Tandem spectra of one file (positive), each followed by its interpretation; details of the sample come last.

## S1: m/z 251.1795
55.0547	3	C4H7+
59.9917	3
81.0702	4	C6H9+
95.0855	11	C7H11+
105.0703	4	C8H9+
107.0497	2
121.0653	3
121.1017	3	C9H13+
129.0699	4	C10H9+
131.0860	4	C10H11+
145.1017	11	C11H13+
155.0859	3	C12H11+
157.1011	24	C12H13+
167.0863	3	C13H11+
169.1013	11	C13H13+
171.1177	10	C13H15+
181.1016	31	C14H13+
183.1181	4	C14H15+
191.1077	3
195.1174	44	C15H15+
206.1539	27
209.1327	17	C16H17+
223.1466	4
233.1529	3
234.1490	34
251.1804	100	C19H23+ (precursor)
Best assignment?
Best ion formula, uncertain: C19H23+. (p = 0.79). Retention 3.0 min.

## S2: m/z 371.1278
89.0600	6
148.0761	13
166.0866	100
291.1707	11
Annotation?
Ranked ion formulas (unconfirmed): C16H23N2O6S+, score 0.10. Mass differences fit SO3 to 291.1707. By mass alone: 89.0600 C4H9O2+. Retention 3.0 min.

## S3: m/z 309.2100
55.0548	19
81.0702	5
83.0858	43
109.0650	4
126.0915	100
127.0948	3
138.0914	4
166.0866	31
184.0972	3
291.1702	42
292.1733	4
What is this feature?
By mass alone: 83.0858 C6H11+, 55.0548 C4H7+. Retention 3.1 min.

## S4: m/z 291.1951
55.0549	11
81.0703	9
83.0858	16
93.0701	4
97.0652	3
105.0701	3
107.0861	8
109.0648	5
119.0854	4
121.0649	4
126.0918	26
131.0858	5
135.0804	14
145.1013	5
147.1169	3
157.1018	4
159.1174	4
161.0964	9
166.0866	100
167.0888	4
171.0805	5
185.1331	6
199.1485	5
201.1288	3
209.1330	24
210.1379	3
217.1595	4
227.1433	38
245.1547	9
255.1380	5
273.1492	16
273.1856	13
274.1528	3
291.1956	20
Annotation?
Best ion formula, uncertain: C18H27O3+. This scan alone may not settle the call. Retention 3.1 min.

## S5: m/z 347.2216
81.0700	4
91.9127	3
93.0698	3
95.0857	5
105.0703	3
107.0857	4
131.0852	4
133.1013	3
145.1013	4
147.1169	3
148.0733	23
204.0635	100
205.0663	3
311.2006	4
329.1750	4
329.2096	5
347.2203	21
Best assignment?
The ion is C21H31O4+. Retention 3.1 min.

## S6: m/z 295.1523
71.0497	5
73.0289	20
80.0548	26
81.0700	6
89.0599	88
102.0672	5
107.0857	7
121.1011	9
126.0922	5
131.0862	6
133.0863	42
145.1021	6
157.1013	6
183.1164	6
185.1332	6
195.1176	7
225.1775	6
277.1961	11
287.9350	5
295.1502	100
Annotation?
By mass alone: 157.1013 C12H13+, 145.1021 C11H13+, 133.0863 C6H13O3+, 131.0862 C10H11+, 126.0922 C7H12NO+, 121.1011 C9H13+, 107.0857 C8H11+, 89.0599 C4H9O2+, 81.0700 C6H9+, 73.0289 C3H5O2+, 71.0497 C4H7O+. Often a marker: 133.0863 (polyethylene glycol unit), 89.0599 (polyethylene glycol unit); isomers are possible. Retention 3.0 min.

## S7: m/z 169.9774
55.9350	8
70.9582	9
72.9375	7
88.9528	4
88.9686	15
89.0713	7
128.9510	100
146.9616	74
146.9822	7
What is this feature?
Likely inorganic or metal-containing ion. (p = 0.80). Retention 3.0 min.

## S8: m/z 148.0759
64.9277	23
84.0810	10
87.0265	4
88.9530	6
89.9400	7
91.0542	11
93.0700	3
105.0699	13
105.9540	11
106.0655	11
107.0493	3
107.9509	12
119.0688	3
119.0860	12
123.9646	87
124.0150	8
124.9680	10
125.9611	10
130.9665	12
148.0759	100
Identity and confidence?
The ion is C9H10NO+. Much of the strong signal is not assigned to this ion. Retention 3.0 min.

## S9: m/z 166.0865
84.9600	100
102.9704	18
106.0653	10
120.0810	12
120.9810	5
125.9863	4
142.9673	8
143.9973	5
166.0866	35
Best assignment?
The ion is C9H12NO2+. Much of the strong signal is not assigned to this ion. Retention 3.0 min.

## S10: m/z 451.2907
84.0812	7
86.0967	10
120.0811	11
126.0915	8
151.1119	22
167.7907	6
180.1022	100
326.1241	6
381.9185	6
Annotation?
Ranked ion formulas (unconfirmed): C23H39N4O5+, score 0.08. By mass alone: 151.1119 C10H15O+, 126.0915 C7H12NO+, 120.0811 C8H10N+, 86.0967 C5H12N+, 84.0812 C5H10N+. Retention 3.1 min.

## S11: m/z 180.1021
56.9654	11
72.9375	2
90.9478	1
97.9914	6
105.0702	1
110.0966	2	C7H12N+
113.9639	3
116.0023	4
116.9721	5
119.0859	1
120.0809	12	C8H10N+
121.0888	7	C8H11N+•
121.1015	1	C9H13+
131.9745	2
134.0125	2
134.0964	2	C9H12N+
135.0807	1	C9H11O+
136.1125	4	C9H14N+
138.0915	15	C8H12NO+
139.9884	2
140.0682	1
148.9627	1
162.0917	5	C10H12NO+
180.1022	100	C10H14NO2+ (precursor)
Identity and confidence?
The ion is C10H14NO2+. This scan alone may not settle the call. (p = 0.97). Retention 3.0 min.

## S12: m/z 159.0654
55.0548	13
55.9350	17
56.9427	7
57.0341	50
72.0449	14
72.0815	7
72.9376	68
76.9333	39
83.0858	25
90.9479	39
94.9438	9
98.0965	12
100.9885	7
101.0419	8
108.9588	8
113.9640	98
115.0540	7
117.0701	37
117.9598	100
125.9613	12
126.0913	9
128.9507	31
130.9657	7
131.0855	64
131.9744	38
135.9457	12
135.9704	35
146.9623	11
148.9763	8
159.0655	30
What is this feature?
Best ion formula, uncertain: C7H11O4+. This scan alone may not settle the call. Much of the strong signal is not assigned to this ion. Retention 3.0 min.

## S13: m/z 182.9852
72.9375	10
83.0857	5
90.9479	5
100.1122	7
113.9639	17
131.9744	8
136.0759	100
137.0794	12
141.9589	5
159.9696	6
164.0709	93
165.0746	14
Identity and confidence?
Likely iron adduct ion: FeC5H7N2O2+. This scan alone may not settle the call. (p = 0.92). Retention 3.1 min.

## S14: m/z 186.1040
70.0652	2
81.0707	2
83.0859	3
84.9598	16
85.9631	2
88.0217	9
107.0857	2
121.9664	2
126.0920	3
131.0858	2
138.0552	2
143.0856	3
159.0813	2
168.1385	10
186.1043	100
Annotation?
By mass alone: 143.0856 C11H11+, 131.0858 C10H11+, 107.0857 C8H11+, 83.0859 C6H11+, 81.0707 C6H9+, 70.0652 C4H8N+. Retention 3.1 min.

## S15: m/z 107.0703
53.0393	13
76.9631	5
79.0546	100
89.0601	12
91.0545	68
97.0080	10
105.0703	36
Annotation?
The ion is C4H11O3+. Retention 3.0 min.

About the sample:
Species: Rattus norvegicus
MS platform: Q Exactive
Preparation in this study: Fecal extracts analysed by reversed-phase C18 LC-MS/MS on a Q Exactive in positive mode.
Treatment: control diet
Setting: chronic disruption of rhythms
Material: feces
Dataset: ONR Primary - Rat - fecal
Tags: ONR, Stool, metabolomics, sleep, GNPS
MassIVE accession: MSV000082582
